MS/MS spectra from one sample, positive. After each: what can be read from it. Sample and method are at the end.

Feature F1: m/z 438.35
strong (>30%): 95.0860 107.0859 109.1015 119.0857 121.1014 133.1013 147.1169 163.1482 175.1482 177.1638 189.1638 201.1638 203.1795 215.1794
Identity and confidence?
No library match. Formula: undetermined. By mass alone: 163.1482 C12H19+, 147.1169 C11H15+, 133.1013 C10H13+, 119.0857 C9H11+, 109.1015 C8H13+, 107.0859 C8H11+, 95.0860 C7H11+. Observed at 7.4 min.

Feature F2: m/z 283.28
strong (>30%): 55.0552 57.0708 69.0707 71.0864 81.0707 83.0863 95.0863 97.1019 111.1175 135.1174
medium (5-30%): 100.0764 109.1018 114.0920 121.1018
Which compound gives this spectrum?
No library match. Formula: undetermined. Observed at 7.4 min.

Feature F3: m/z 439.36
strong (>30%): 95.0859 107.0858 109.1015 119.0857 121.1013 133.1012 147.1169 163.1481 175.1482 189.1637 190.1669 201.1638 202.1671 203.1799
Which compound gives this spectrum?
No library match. Formula: undetermined. By mass alone: 163.1481 C12H19+, 147.1169 C11H15+, 133.1012 C10H13+, 119.0857 C9H11+, 109.1015 C8H13+, 107.0858 C8H11+, 95.0859 C7H11+. Observed at 7.4 min.

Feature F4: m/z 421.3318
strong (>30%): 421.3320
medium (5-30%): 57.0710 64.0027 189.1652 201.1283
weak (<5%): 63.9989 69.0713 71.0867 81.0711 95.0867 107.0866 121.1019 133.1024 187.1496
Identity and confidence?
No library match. Formula: undetermined. Observed at 7.4 min.

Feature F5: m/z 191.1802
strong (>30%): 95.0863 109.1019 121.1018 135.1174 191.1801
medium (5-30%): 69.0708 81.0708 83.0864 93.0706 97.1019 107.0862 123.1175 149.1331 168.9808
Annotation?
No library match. Formula: undetermined. By mass alone: 149.1331 C11H17+, 135.1174 C10H15+, 123.1175 C9H15+, 109.1019 C8H13+, 107.0862 C8H11+, 97.1019 C7H13+, 95.0863 C7H11+, 93.0706 C7H9+. Observed at 7.4 min.

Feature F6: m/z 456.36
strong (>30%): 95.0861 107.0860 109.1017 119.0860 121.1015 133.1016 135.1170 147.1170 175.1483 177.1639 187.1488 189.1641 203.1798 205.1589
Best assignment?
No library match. Formula: undetermined. By mass alone: 147.1170 C11H15+, 135.1170 C10H15+, 133.1016 C10H13+, 119.0860 C9H11+, 109.1017 C8H13+, 107.0860 C8H11+, 95.0861 C7H11+. Observed at 7.4 min.

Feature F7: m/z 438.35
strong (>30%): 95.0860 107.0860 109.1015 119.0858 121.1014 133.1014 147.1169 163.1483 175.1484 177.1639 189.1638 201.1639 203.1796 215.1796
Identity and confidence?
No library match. Formula: undetermined. By mass alone: 163.1483 C12H19+, 147.1169 C11H15+, 133.1014 C10H13+, 119.0858 C9H11+, 109.1015 C8H13+, 107.0860 C8H11+, 95.0860 C7H11+. Observed at 7.4 min.

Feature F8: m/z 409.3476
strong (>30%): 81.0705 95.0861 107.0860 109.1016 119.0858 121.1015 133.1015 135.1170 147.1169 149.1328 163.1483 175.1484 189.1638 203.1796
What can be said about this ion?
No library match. Formula: undetermined. By mass alone: 163.1483 C12H19+, 149.1328 C11H17+, 147.1169 C11H15+, 135.1170 C10H15+, 133.1015 C10H13+, 119.0858 C9H11+, 109.1016 C8H13+, 107.0860 C8H11+, 95.0861 C7H11+, 81.0705 C6H9+. Observed at 7.4 min.

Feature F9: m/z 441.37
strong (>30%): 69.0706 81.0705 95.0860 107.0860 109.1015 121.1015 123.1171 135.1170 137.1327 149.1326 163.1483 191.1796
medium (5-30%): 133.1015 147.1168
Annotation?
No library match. Formula: undetermined. By mass alone: 163.1483 C12H19+, 149.1326 C11H17+, 147.1168 C11H15+, 137.1327 C10H17+, 135.1170 C10H15+, 133.1015 C10H13+, 123.1171 C9H15+, 109.1015 C8H13+, 107.0860 C8H11+, 95.0860 C7H11+, 81.0705 C6H9+, 69.0706 C5H9+. Observed at 7.4 min.

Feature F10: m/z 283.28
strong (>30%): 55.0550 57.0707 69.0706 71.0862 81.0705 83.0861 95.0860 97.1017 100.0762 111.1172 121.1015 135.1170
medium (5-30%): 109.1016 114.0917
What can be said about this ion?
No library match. Formula: undetermined. By mass alone: 83.0861 C6H11+, 81.0705 C6H9+, 71.0862 C5H11+, 69.0706 C5H9+. Observed at 7.4 min.

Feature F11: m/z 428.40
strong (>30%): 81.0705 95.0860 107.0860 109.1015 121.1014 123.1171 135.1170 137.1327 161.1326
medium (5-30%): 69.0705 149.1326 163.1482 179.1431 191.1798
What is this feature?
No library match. Formula: undetermined. By mass alone: 163.1482 C12H19+, 161.1326 C12H17+, 149.1326 C11H17+, 137.1327 C10H17+, 135.1170 C10H15+, 123.1171 C9H15+, 109.1015 C8H13+, 107.0860 C8H11+, 95.0860 C7H11+, 81.0705 C6H9+, 69.0705 C5H9+. Observed at 7.4 min.

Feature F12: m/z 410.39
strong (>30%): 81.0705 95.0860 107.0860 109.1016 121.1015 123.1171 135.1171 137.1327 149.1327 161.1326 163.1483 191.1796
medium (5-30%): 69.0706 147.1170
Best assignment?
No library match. Formula: undetermined. By mass alone: 163.1483 C12H19+, 161.1326 C12H17+, 149.1327 C11H17+, 147.1170 C11H15+, 137.1327 C10H17+, 135.1171 C10H15+, 123.1171 C9H15+, 109.1016 C8H13+, 107.0860 C8H11+, 95.0860 C7H11+, 81.0705 C6H9+, 69.0706 C5H9+. Observed at 7.4 min.

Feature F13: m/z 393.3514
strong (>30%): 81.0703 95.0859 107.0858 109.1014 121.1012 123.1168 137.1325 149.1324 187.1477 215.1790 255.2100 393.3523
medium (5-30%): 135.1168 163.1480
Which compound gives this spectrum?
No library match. Formula: undetermined. By mass alone: 163.1480 C12H19+, 149.1324 C11H17+, 137.1325 C10H17+, 135.1168 C10H15+, 123.1168 C9H15+, 109.1014 C8H13+, 107.0858 C8H11+, 95.0859 C7H11+, 81.0703 C6H9+. Observed at 7.5 min.

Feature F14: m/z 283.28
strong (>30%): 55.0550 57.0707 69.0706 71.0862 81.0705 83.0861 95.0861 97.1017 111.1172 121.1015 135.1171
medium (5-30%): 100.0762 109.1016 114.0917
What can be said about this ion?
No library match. Formula: undetermined. By mass alone: 83.0861 C6H11+, 81.0705 C6H9+, 71.0862 C5H11+, 69.0706 C5H9+. Observed at 7.5 min.

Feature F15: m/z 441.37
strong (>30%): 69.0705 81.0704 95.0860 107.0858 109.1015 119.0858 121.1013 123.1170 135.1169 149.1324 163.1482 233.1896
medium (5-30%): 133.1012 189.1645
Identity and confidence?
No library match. Formula: undetermined. By mass alone: 163.1482 C12H19+, 149.1324 C11H17+, 135.1169 C10H15+, 133.1012 C10H13+, 123.1170 C9H15+, 119.0858 C9H11+, 109.1015 C8H13+, 107.0858 C8H11+, 95.0860 C7H11+, 81.0704 C6H9+, 69.0705 C5H9+. Observed at 7.5 min.

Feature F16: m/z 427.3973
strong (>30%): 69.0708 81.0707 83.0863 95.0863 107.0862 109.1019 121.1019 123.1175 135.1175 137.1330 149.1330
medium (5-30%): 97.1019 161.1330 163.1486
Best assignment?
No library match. Formula: undetermined. By mass alone: 163.1486 C12H19+, 161.1330 C12H17+, 149.1330 C11H17+, 137.1330 C10H17+, 135.1175 C10H15+, 123.1175 C9H15+, 109.1019 C8H13+, 107.0862 C8H11+, 97.1019 C7H13+, 95.0863 C7H11+. Observed at 7.6 min.

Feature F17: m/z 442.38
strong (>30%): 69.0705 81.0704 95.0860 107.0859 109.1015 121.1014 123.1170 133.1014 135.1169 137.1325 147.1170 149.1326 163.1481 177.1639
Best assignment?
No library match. Formula: undetermined. By mass alone: 163.1481 C12H19+, 149.1326 C11H17+, 147.1170 C11H15+, 137.1325 C10H17+, 135.1169 C10H15+, 133.1014 C10H13+, 123.1170 C9H15+, 109.1015 C8H13+, 107.0859 C8H11+, 95.0860 C7H11+, 81.0704 C6H9+, 69.0705 C5H9+. Observed at 7.6 min.

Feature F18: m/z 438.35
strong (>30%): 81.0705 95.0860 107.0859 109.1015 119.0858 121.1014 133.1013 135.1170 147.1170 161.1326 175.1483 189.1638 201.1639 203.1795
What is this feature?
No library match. Formula: undetermined. By mass alone: 161.1326 C12H17+, 147.1170 C11H15+, 135.1170 C10H15+, 133.1013 C10H13+, 119.0858 C9H11+, 109.1015 C8H13+, 107.0859 C8H11+, 95.0860 C7H11+, 81.0705 C6H9+. Observed at 7.6 min.

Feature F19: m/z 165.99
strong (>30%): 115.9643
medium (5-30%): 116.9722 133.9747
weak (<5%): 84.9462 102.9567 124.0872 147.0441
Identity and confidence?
Likely inorganic or metal-containing ion. Confidence 0.80. Observed at 7.6 min.

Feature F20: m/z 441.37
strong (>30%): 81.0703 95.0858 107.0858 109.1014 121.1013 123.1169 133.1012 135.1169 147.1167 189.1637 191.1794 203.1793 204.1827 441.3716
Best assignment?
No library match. Formula: undetermined. By mass alone: 147.1167 C11H15+, 135.1169 C10H15+, 133.1012 C10H13+, 123.1169 C9H15+, 109.1014 C8H13+, 107.0858 C8H11+, 95.0858 C7H11+, 81.0703 C6H9+. Observed at 7.6 min.

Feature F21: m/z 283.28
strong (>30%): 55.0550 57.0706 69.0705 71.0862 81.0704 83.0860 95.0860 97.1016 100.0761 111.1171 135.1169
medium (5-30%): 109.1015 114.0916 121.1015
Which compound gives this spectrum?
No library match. Formula: undetermined. By mass alone: 83.0860 C6H11+, 81.0704 C6H9+, 71.0862 C5H11+, 69.0705 C5H9+. Observed at 7.6 min.

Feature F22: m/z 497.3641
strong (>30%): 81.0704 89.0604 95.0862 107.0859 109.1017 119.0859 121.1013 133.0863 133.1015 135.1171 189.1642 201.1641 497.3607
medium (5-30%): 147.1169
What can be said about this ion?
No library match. Formula: undetermined. By mass alone: 147.1169 C11H15+, 135.1171 C10H15+, 133.1015 C10H13+, 133.0863 C6H13O3+, 119.0859 C9H11+, 109.1017 C8H13+, 107.0859 C8H11+, 95.0862 C7H11+, 89.0604 C4H9O2+, 81.0704 C6H9+. Commonly read as 133.0863 (polyethylene glycol unit), 89.0604 (polyethylene glycol unit), though other structures fit. Observed at 7.6 min.

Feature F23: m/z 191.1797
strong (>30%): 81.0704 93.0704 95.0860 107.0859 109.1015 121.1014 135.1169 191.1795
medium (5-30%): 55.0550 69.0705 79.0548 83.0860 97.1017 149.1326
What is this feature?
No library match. Formula: undetermined. By mass alone: 149.1326 C11H17+, 135.1169 C10H15+, 109.1015 C8H13+, 107.0859 C8H11+, 97.1017 C7H13+, 95.0860 C7H11+, 93.0704 C7H9+, 83.0860 C6H11+, 81.0704 C6H9+, 79.0548 C6H7+, 69.0705 C5H9+. Observed at 7.7 min.

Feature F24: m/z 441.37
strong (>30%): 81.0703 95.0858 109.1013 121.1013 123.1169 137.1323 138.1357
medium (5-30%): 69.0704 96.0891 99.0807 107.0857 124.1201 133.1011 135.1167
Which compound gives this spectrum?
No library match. Formula: undetermined. By mass alone: 137.1323 C10H17+, 135.1167 C10H15+, 133.1011 C10H13+, 123.1169 C9H15+, 109.1013 C8H13+, 107.0857 C8H11+, 99.0807 C6H11O+, 95.0858 C7H11+, 81.0703 C6H9+, 69.0704 C5H9+. Observed at 7.7 min.

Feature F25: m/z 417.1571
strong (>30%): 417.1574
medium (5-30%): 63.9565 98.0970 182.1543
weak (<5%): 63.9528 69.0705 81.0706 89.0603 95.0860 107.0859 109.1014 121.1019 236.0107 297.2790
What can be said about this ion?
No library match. Formula: undetermined. By mass alone: 109.1014 C8H13+, 107.0859 C8H11+, 98.0970 C6H12N+, 95.0860 C7H11+, 89.0603 C4H9O2+, 81.0706 C6H9+, 69.0705 C5H9+. Observed at 7.7 min.

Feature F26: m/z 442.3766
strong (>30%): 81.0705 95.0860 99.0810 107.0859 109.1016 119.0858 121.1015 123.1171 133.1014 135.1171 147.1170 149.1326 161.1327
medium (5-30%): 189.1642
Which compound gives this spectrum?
Ion C30H49O2+, likely [M+H]+ of C30H48O2; structure open. Class: Prenol lipids. What was isolated is the M+1 isotope of that ion. Confidence 0.89. Observed at 7.7 min.

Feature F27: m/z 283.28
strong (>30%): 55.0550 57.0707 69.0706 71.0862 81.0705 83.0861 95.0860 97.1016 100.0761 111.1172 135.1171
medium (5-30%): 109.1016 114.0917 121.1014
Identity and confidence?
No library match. Formula: undetermined. By mass alone: 83.0861 C6H11+, 81.0705 C6H9+, 71.0862 C5H11+, 69.0706 C5H9+. Observed at 7.7 min.

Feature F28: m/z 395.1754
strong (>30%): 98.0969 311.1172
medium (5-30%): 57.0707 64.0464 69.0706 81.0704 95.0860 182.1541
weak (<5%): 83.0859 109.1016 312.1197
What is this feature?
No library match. Formula: undetermined. By mass alone: 98.0969 C6H12N+, 95.0860 C7H11+, 81.0704 C6H9+, 69.0706 C5H9+. Observed at 7.7 min.

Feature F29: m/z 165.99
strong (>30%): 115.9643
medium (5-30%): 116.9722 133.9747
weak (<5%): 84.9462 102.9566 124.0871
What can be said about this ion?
Likely inorganic or metal-containing ion. Confidence 0.80. Observed at 7.7 min.

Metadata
Sample origin: Euphorbiaceae
Acquired on: Q-Exactive Plus
Preparation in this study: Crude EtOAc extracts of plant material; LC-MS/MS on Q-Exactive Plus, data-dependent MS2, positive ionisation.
Extract: ethyl acetate
Method: Q-Exactive Plus, ddMS2, positive mode
Setting: New Caledonia
Material: plant crude extract
Data set: New Caledonian Euphorbiaceae part2
